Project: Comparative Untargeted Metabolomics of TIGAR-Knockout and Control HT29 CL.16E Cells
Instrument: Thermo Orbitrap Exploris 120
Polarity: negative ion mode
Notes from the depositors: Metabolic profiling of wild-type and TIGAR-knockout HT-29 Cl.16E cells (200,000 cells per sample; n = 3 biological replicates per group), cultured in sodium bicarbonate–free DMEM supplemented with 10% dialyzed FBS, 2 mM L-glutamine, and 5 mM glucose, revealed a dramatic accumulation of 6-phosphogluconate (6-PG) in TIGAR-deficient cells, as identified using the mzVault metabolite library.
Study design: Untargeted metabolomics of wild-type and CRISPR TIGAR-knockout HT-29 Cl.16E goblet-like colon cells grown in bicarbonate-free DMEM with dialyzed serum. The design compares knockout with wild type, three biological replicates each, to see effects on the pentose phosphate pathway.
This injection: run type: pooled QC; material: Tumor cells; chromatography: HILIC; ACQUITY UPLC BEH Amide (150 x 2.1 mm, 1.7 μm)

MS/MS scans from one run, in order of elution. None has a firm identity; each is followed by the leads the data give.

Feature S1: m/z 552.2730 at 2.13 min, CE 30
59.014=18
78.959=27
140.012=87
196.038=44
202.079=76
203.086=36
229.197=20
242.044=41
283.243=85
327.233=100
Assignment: Formula: undetermined. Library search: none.

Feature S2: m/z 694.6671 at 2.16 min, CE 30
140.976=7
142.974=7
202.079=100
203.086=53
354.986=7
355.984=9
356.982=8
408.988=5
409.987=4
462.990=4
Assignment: Reads as inorganic or metal-containing ion. (p = 0.80) The spectrum may be mixed.

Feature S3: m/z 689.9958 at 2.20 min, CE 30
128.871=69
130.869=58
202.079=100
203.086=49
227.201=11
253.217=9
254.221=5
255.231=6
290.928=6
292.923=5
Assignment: Reads as inorganic or metal-containing ion. (p = 0.80)

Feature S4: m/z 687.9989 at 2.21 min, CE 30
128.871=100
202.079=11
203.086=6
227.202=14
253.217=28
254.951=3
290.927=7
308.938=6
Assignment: Reads as inorganic or metal-containing ion. (p = 0.80)

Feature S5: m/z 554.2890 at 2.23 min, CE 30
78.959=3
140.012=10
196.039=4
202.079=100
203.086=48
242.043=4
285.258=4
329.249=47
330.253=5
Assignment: Tentative composition C28H45NO8P-.
Fragment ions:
- 329.249 C22H33O2-
- 285.258 C21H33-
- 242.043 C6H13NO7P-
- 196.039 C5H11NO5P-
- 140.012 C2H7NO4P-

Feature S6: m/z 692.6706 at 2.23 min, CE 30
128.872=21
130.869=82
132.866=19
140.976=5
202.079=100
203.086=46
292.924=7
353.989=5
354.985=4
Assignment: Reads as inorganic or metal-containing ion. (p = 0.80) The spectrum may be mixed.

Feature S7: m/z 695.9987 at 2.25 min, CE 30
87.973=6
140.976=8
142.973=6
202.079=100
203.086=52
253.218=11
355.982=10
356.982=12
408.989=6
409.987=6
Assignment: Reads as inorganic or metal-containing ion. (p = 0.80) The spectrum may be mixed.

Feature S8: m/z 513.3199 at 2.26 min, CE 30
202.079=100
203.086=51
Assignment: Ranked ion formulas (unconfirmed): C24H50O9P- (84% of fragment height). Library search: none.

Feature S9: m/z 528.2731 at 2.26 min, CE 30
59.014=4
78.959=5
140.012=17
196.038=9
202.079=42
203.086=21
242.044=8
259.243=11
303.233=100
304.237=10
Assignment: Likely formula C26H44NO8P ([M-H]-, ion C26H43NO8P-). Class: Glycerophospholipids. (p = 0.84).
Fragment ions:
- 303.233 C20H31O2-
- 259.243 C19H31-
- 242.044 C6H13NO7P-
- 196.038 C5H11NO5P-
- 140.012 C2H7NO4P-
- 78.959 O3P-
Possible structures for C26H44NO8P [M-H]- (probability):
- 0.12 CCCCCC=CCC=CCC=CCC=CCCCC(=O)OC(COC=O)COP(=O)(O)OCCN (in silico)
- 0.06 CCCCCC=CCC=CCC=CCC=CCCCC(=O)OCC(COP(=O)(O)OCCN)OC=O (in silico)
- 0.82 something else

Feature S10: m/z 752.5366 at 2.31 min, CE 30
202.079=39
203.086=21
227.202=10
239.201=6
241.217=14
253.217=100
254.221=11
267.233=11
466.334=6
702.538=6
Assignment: Tentative composition C40H80ClNO7P-. (p = 0.58) The spectrum may be mixed.
Fragment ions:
- 267.233 C17H31O2-
- 253.217 C16H29O2-
- 241.217 C15H29O2-
- 239.201 C15H27O2-
- 227.202 C14H27O2-

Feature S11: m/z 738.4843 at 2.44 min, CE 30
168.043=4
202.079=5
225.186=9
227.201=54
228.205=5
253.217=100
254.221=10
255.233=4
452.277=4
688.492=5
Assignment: Likely formula C38H74NO8P ([M+Cl]-, ion C38H74ClNO8P-). Class: Glycerophospholipids. (p = 0.89).
Fragment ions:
- 253.217 C16H29O2-
- 227.201 C14H27O2-
- 225.186 C14H25O2-

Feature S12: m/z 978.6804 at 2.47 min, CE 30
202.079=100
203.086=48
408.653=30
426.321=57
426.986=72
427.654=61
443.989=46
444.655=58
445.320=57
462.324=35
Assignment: Tentative composition C55H97NO11P-. The spectrum may be mixed.

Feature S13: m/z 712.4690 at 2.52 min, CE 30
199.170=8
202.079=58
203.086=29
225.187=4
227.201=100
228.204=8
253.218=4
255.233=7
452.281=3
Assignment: A weak lead: PC 28:0, C36H72NO8P, [M+Cl]-. (p = 0.65).
Fragment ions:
- 255.233 C16H31O2-
- 253.218 C16H29O2-
- 227.201 C14H27O2-
- 225.187 C14H25O2-
- 199.170 C12H23O2-

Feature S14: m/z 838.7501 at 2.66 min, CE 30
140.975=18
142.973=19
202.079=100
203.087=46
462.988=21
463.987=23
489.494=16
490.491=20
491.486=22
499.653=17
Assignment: Tentative composition C51H100NO7-. The spectrum may be mixed.

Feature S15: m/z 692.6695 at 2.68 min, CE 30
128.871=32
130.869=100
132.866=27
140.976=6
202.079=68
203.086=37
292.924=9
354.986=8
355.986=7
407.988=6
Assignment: Reads as inorganic or metal-containing ion. (p = 0.80) The spectrum may be mixed.

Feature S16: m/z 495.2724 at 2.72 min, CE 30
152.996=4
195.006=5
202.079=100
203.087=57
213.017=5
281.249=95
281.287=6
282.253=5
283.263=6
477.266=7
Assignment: Ranked ion formulas (unconfirmed): C23H44O9P- (74% of fragment height). If right, neutral C23H45O9P, [M-H]-. Under C23H44O9P-: assigned ions: 281.249 C18H33O2-, 213.017 C5H10O7P-, 195.006 C5H8O6P-, 152.996 C3H6O5P-. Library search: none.

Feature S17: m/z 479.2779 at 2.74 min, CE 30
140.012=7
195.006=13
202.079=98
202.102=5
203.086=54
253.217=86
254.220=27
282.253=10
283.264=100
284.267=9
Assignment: A weak lead: PA 20:0, C23H45O8P, [M-H]-. (p = 0.66) The spectrum may be mixed.
Fragment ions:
- 283.264 C18H35O2-
- 253.217 C16H29O2-
- 195.006 C5H8O6P-

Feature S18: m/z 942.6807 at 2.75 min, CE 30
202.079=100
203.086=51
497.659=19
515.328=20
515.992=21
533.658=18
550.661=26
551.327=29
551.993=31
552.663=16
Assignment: Tentative composition C52H97NO11P-. The spectrum may be mixed.

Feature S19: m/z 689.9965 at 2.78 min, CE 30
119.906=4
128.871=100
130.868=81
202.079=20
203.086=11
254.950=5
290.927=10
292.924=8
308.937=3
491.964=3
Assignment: Reads as inorganic or metal-containing ion. (p = 0.80)

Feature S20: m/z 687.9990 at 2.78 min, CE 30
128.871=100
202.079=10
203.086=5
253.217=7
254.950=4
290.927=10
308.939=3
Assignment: Reads as inorganic or metal-containing ion. (p = 0.80)

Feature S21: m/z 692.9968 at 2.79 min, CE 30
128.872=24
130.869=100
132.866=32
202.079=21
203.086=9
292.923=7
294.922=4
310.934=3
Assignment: Reads as inorganic or metal-containing ion. (p = 0.80)

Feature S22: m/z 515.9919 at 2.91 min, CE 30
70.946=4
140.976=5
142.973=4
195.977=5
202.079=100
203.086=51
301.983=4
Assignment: Reads as copper adduct ion (CuC15H16N3O12Na-). (p = 0.76)

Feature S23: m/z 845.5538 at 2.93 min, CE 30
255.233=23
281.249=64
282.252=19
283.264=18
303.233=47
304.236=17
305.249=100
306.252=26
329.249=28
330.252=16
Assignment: Tentative composition C45H82O12P-.
Fragment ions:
- 329.249 C22H33O2-
- 305.249 C20H33O2-
- 303.233 C20H31O2-
- 283.264 C18H35O2-
- 281.249 C18H33O2-
- 255.233 C16H31O2-

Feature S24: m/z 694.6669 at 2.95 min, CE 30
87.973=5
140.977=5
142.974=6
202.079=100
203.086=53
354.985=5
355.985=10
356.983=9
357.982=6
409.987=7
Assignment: Reads as inorganic or metal-containing ion. (p = 0.80) The spectrum may be mixed.

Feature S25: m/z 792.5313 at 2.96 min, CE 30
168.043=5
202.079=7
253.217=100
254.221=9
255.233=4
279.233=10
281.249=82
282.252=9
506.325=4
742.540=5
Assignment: Likely the lipid PC 34:2 (C42H80NO8P, [M+Cl]-). (p = 0.73).
Fragment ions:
- 281.249 C18H33O2-
- 279.233 C18H31O2-
- 255.233 C16H31O2-
- 253.217 C16H29O2-

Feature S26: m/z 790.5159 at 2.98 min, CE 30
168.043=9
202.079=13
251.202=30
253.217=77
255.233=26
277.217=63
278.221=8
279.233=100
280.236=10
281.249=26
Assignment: A weak lead: PC 34:3, C42H78NO8P, [M+Cl]-. Another ion of the same compound would help confirm this. (p = 0.61).
Fragment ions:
- 281.249 C18H33O2-
- 279.233 C18H31O2-
- 277.217 C18H29O2-
- 255.233 C16H31O2-
- 253.217 C16H29O2-
- 251.202 C16H27O2-

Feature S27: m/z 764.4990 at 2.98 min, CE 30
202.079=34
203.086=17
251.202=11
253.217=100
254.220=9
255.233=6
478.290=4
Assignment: A weak lead: PC 32:2, C40H76NO8P, [M+Cl]-. (p = 0.57).
Fragment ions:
- 255.233 C16H31O2-
- 253.217 C16H29O2-
- 251.202 C16H27O2-

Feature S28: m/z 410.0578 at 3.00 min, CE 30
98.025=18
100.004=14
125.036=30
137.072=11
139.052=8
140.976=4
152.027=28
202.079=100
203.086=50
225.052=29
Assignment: Ranked ion formulas (unconfirmed): C17H17ClN3O5S- (90% of fragment height). If right, neutral C17H18ClN3O5S, [M-H]-. Under C17H17ClN3O5S-: fragments: 152.027 C8H7ClN-, 139.052 C6H7N2O2-, 137.072 C7H9N2O-, 125.036 C5H5N2O2-, 100.004 C3H2NO3-, 98.025 C4H4NO2-. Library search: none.

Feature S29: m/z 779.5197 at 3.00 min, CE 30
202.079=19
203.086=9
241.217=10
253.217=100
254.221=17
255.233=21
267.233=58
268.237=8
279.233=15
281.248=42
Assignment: Tentative composition C41H78ClNO8P-.

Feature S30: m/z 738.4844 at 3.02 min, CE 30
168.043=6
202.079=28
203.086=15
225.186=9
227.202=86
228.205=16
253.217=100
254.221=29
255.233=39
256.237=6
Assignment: Likely formula C38H74NO8P ([M+Cl]-, ion C38H74ClNO8P-). Class: Glycerophospholipids. (p = 0.89).
Fragment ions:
- 255.233 C16H31O2-
- 253.217 C16H29O2-
- 227.202 C14H27O2-
- 225.186 C14H25O2-

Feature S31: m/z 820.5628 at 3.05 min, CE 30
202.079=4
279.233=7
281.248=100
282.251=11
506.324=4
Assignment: Tentative composition C44H84ClNO8P-. (p = 0.51).
Fragment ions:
- 281.248 C18H33O2-
- 279.233 C18H31O2-

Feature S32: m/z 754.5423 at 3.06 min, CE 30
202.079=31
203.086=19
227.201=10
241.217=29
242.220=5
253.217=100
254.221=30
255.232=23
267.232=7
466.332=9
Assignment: Likely formula C42H78NO8P ([M-H]-, ion C42H77NO8P-). Class: Glycerophospholipids. (p = 0.72).
Fragment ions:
- 466.332 C23H49NO6P-
- 267.232 C17H31O2-
- 255.232 C16H31O2-
- 253.217 C16H29O2-
- 241.217 C15H29O2-
- 227.201 C14H27O2-

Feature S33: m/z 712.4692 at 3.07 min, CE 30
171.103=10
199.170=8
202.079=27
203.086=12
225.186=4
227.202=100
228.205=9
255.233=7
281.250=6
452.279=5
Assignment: A weak lead: PC 28:0, C36H72NO8P, [M+Cl]-. (p = 0.65).
Fragment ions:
- 255.233 C16H31O2-
- 227.202 C14H27O2-
- 225.186 C14H25O2-
- 199.170 C12H23O2-
- 171.103 C9H15O3-

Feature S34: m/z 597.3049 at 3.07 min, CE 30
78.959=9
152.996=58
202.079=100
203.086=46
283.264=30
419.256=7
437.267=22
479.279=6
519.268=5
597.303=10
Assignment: Likely formula C27H51O12P ([M-H]-, ion C27H50O12P-). Class: Glycerophospholipids. (p = 0.82).
Fragment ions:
- 597.303 C27H50O12P- precursor
- 479.279 C23H44O8P-
- 437.267 C21H42O7P-
- 419.256 C21H40O6P-
- 283.264 C18H35O2-
- 152.996 C3H6O5P-
- 78.959 O3P-
